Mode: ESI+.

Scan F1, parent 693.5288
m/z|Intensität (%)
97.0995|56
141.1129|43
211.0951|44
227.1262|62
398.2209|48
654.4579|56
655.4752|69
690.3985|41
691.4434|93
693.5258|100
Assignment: Best ion formula, uncertain: C39H74NaO8+. This ion alone may not settle the call. Elutes at 8.2 min.

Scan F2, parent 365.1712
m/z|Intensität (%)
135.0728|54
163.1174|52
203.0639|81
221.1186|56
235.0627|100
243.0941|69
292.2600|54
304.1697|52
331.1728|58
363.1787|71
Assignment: Best ion formula, uncertain: C18H25N2O6+. The call may need more than this one scan. Elutes at 3.0 min.
Peaks:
- 243.0941 C10H15N2O5+
- 203.0639 C7H11N2O5+

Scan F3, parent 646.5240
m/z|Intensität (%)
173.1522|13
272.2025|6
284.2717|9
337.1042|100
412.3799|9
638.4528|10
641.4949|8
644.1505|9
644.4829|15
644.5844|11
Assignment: Best ion formula, uncertain: C36H72NO8+. This ion alone may not settle the call. Elutes at 9.1 min.

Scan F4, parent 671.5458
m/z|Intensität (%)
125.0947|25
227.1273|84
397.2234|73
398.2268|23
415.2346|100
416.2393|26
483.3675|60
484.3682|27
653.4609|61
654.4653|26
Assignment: Best ion formula, uncertain: C39H75O8+. This ion alone may not settle the call. Some main peaks are unassigned, so the spectrum may be mixed. Elutes at 8.2 min.

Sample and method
Sample origin: Homo sapiens
MS platform: maXis
Sample: material: skin swab
Dataset: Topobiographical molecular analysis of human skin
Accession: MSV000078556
